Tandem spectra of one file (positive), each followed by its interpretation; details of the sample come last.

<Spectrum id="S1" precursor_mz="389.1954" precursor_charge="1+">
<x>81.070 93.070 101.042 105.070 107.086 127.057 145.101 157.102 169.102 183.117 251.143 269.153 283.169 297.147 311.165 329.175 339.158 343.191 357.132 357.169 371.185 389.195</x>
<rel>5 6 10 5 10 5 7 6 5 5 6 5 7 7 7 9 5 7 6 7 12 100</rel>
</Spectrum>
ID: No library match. Formula: undetermined. By mass alone: 107.086 C8H11+, 105.070 C8H9+, 93.070 C7H9+, 81.070 C6H9+. RT 8.7 min.

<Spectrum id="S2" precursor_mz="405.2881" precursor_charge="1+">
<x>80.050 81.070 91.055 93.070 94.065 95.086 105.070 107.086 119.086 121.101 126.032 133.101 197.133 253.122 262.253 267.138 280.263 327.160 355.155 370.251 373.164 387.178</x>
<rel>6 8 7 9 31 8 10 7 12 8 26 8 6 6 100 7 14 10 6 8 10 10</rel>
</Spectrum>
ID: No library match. Formula: undetermined. By mass alone: 119.086 C9H11+, 105.070 C8H9+, 95.086 C7H11+, 94.065 C6H8N+, 93.070 C7H9+. RT 8.7 min.

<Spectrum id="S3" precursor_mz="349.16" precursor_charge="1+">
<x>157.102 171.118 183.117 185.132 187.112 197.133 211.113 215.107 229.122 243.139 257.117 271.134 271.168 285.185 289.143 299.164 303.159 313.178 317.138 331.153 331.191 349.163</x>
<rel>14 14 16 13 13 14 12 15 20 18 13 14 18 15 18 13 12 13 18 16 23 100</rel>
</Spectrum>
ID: Probably not a sample metabolite as such: calcium adduct ion, CaC14H31NO4S+. Estimated probability 0.54. RT 8.7 min.

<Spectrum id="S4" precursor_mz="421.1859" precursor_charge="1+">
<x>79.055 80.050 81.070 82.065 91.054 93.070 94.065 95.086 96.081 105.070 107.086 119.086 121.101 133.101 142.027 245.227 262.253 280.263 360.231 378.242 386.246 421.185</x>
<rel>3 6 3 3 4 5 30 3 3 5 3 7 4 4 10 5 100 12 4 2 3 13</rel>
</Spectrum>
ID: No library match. Formula: undetermined. By mass alone: 119.086 C9H11+, 94.065 C6H8N+, 80.050 C5H6N+. RT 8.7 min.

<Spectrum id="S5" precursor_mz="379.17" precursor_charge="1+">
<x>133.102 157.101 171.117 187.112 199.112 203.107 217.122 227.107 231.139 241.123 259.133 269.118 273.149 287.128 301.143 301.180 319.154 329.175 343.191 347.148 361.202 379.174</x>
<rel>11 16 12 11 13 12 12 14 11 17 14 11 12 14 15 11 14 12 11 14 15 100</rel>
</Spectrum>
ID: Probably not a sample metabolite as such: calcium adduct ion, CaC15H33NO5S+. Estimated probability 0.51. RT 8.7 min.

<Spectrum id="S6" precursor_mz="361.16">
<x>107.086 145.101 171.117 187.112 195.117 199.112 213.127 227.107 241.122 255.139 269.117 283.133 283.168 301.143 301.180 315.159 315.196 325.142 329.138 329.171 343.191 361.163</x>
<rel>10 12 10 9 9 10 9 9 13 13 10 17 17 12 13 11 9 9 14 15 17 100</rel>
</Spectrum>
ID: Probably not a sample metabolite as such: calcium adduct ion, CaC15H31NO4S+. Estimated probability 0.53. RT 8.8 min.

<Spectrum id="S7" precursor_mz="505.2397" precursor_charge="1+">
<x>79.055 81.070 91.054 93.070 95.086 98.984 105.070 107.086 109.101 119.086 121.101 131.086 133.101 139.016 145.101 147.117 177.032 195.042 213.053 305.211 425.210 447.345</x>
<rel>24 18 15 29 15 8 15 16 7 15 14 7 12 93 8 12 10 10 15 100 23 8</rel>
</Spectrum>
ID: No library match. Formula: undetermined. By mass alone: 119.086 C9H11+, 107.086 C8H11+, 93.070 C7H9+, 81.070 C6H9+, 79.055 C6H7+. RT 8.8 min.

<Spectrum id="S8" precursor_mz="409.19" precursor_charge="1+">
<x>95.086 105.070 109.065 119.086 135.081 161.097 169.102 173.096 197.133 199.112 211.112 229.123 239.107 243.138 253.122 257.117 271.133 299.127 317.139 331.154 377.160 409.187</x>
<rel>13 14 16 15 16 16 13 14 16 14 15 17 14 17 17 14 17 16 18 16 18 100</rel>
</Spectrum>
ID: Probably not a sample metabolite as such: calcium adduct ion, CaC17H36NO5Cl+. Estimated probability 0.60. RT 8.8 min.

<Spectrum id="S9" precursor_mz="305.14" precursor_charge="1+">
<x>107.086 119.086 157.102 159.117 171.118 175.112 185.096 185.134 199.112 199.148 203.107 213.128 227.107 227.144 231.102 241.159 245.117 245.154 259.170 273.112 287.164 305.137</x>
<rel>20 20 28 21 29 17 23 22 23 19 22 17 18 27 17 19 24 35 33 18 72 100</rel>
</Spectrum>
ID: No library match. Formula: undetermined. By mass alone: 171.118 C13H15+, 159.117 C12H15+, 119.086 C9H11+, 107.086 C8H11+. RT 8.9 min.

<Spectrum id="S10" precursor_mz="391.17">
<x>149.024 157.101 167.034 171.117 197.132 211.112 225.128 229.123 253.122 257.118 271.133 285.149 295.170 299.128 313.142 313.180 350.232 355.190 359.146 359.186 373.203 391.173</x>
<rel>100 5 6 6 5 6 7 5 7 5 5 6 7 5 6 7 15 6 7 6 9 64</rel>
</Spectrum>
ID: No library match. Formula: undetermined. By mass alone: 171.117 C13H15+. RT 8.9 min.

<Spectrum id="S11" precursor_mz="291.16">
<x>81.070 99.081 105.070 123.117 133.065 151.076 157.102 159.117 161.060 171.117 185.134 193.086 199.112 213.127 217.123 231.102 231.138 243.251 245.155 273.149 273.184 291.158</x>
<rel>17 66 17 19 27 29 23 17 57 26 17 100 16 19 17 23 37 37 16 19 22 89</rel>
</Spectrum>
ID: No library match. Formula: undetermined. By mass alone: 171.117 C13H15+, 151.076 C9H11O2+, 123.117 C9H15+, 99.081 C6H11O+, 81.070 C6H9+. RT 8.9 min.

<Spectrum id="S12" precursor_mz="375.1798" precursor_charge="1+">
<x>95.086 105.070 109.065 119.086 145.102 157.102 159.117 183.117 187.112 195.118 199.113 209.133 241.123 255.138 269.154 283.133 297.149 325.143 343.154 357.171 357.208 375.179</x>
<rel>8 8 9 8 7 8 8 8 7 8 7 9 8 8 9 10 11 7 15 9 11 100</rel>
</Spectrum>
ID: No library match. Formula: undetermined. By mass alone: 159.117 C12H15+, 119.086 C9H11+, 109.065 C7H9O+, 105.070 C8H9+, 95.086 C7H11+. RT 8.9 min.

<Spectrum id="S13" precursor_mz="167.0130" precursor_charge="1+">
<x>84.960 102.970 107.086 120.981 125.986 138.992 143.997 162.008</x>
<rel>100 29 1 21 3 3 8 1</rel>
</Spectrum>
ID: Likely inorganic or metal-containing ion. Estimated probability 0.80. RT 8.9 min.

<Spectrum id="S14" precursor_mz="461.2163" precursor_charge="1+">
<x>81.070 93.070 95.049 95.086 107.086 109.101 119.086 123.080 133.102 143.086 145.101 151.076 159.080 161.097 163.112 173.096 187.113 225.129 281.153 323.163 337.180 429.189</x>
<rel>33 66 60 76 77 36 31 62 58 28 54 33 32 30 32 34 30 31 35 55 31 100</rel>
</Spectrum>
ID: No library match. Formula: undetermined. By mass alone: 123.080 C8H11O+, 107.086 C8H11+, 95.086 C7H11+, 95.049 C6H7O+, 93.070 C7H9+. RT 8.9 min.

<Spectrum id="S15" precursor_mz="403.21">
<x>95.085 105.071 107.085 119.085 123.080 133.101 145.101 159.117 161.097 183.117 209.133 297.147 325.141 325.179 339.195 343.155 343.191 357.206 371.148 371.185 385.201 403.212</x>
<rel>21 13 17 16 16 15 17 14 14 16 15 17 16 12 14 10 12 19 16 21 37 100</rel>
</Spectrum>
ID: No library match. Formula: undetermined. By mass alone: 133.101 C10H13+, 123.080 C8H11O+, 119.085 C9H11+, 107.085 C8H11+, 95.085 C7H11+. RT 9.0 min.

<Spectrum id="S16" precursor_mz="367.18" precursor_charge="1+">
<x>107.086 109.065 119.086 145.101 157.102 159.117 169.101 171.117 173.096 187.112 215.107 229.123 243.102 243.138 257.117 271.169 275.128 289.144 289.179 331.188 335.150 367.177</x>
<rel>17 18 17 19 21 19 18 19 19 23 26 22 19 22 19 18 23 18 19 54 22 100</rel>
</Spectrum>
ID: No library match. Formula: undetermined. By mass alone: 171.117 C13H15+, 169.101 C13H13+, 159.117 C12H15+, 109.065 C7H9O+, 107.086 C8H11+. RT 9.0 min.

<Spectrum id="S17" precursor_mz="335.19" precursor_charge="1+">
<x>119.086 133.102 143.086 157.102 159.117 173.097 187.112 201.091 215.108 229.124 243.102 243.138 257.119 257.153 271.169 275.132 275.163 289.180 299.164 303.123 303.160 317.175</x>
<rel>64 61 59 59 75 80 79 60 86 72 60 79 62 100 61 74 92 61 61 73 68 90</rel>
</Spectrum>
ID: Probably not a sample metabolite as such: calcium adduct ion, CaC18H31O3+. Estimated probability 0.58. RT 9.0 min.

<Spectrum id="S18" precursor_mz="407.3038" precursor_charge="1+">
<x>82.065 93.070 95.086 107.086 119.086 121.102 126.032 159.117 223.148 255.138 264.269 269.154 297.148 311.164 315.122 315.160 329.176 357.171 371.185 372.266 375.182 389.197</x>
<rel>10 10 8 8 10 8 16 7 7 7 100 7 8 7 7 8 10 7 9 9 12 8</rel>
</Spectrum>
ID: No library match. Formula: undetermined. By mass alone: 121.102 C9H13+, 119.086 C9H11+, 107.086 C8H11+, 93.070 C7H9+, 82.065 C5H8N+. RT 9.0 min.

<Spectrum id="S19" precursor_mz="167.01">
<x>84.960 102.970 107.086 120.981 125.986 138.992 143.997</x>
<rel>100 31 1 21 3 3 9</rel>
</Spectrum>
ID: Probably not a sample metabolite as such: calcium adduct ion, CaC3H8N2O2Na+. Estimated probability 0.86. RT 9.0 min.

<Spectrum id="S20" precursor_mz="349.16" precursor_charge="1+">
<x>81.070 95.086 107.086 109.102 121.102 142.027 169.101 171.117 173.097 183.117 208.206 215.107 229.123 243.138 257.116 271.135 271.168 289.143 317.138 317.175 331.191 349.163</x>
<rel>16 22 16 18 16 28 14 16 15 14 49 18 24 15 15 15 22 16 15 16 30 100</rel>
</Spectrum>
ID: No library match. Formula: undetermined. By mass alone: 171.117 C13H15+, 121.102 C9H13+, 109.102 C8H13+, 107.086 C8H11+, 95.086 C7H11+. RT 9.0 min.

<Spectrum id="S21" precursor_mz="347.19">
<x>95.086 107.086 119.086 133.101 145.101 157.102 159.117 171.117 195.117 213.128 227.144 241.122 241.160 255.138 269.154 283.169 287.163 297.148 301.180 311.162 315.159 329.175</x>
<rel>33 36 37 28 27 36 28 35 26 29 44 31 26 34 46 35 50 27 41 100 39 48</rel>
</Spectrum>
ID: Probably not a sample metabolite as such: calcium adduct ion, CaC16H34NO2Cl+. Estimated probability 0.62. RT 9.0 min.

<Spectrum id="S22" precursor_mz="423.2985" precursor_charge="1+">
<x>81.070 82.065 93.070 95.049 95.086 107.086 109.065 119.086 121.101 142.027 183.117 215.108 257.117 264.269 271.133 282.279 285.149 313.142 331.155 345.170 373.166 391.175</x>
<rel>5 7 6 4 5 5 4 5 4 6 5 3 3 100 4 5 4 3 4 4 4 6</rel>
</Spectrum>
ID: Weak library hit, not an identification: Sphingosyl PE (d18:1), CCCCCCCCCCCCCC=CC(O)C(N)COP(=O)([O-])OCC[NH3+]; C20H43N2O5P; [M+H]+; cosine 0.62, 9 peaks. Formula: undetermined. By mass alone: 93.070 C7H9+, 82.065 C5H8N+. RT 9.0 min.

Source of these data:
Source given for the study: environmental samples
Mass spectrometer: Q Exactive
Sample: latitude and longitude as deposited: 34.85 N, 121.47 W; material: seawater dissolved organic matter; extract: PPL solid-phase extraction, methanol elution; method: C18 reverse phase, positive ESI, Q Exactive
Study: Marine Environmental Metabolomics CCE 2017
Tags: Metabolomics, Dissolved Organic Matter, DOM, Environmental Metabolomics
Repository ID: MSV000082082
